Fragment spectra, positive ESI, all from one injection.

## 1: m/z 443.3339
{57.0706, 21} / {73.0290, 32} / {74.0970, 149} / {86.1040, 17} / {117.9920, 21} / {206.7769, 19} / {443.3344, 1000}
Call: The ion is C23H48NaO6+. This ion alone may not settle the call. Eluted at 11.5 min.

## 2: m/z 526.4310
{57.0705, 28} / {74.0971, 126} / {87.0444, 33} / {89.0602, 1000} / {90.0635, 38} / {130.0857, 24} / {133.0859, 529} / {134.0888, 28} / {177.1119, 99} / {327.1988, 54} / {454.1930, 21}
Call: Best ion formula, uncertain: C27H60NO8+. Likely class: Organooxygen compounds. Confidence 0.62. Eluted at 11.5 min.
Chance of each structure for C27H56O8 [M+NH4]+: CCCCCCCCCCCCCOCCOCCOCCOCCOCCOCCOCCO, p=24%; CC(C)CCCCCCCCCCOCCOCCOCCOCCOCCOCCOCCO, p=3%; CCCCCCCCCCCC(C)OCCOCCOCCOCCOCCOCCOCCO (in silico), p=3%; other, p=70%

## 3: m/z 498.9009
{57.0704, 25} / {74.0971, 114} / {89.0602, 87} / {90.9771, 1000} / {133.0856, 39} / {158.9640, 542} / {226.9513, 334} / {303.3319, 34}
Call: Probably not a sample metabolite as such: salt cluster ion, C7H3O10F6Na6+. Confidence 0.96. Eluted at 11.5 min.

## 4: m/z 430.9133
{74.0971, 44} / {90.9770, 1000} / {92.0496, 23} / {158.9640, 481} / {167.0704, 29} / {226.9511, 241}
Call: Probably not a sample metabolite as such: salt cluster ion, C6H6O12Na7+. Confidence 0.84. Eluted at 11.5 min.

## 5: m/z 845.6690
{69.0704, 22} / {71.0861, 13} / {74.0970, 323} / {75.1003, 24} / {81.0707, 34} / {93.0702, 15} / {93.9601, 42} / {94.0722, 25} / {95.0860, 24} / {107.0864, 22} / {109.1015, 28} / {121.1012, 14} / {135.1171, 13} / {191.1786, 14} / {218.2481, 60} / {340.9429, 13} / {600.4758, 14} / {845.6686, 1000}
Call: Low-mass fragments fit 109.1015 C8H13+, 95.0860 C7H11+, 74.0970 C4H12N+, 69.0704 C5H9+. No confident formula. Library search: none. Eluted at 11.5 min.

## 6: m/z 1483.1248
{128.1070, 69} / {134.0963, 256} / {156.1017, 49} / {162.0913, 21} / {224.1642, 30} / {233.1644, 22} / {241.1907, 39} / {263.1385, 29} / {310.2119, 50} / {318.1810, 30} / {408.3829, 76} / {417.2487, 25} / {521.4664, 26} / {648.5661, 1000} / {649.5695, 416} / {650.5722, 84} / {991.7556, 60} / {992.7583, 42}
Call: Low-mass fragments fit 134.0963 C9H12N+, 128.1070 C7H14NO+. No confident formula. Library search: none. Eluted at 11.5 min.

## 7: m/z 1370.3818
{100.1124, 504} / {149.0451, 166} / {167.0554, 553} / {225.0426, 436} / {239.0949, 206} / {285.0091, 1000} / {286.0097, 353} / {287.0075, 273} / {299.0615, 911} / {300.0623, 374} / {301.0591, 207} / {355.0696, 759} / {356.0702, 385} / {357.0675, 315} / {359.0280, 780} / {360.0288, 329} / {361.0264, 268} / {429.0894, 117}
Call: Reads as siloxane background ion. Confidence 0.95. Eluted at 11.5 min.

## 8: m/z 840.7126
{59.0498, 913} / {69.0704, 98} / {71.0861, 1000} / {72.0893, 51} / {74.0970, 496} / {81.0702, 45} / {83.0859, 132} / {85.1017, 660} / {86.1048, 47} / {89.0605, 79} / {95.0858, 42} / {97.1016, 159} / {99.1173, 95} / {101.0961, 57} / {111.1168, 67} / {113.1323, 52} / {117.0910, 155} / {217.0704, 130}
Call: Low-mass fragments fit 117.0910 C6H13O2+, 113.1323 C8H17+, 111.1168 C8H15+, 101.0961 C6H13O+, 99.1173 C7H15+, 97.1016 C7H13+, 85.1017 C6H13+, 83.0859 C6H11+, 74.0970 C4H12N+, 71.0861 C5H11+, 69.0704 C5H9+. No confident formula. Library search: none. Eluted at 11.5 min.

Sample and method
MS platform: Q Exactive HF
Study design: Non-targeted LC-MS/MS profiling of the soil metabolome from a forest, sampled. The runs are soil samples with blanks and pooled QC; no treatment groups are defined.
Run details: run type: blank
Dataset: Tuebingen Forest Soil Meta-Metabolome
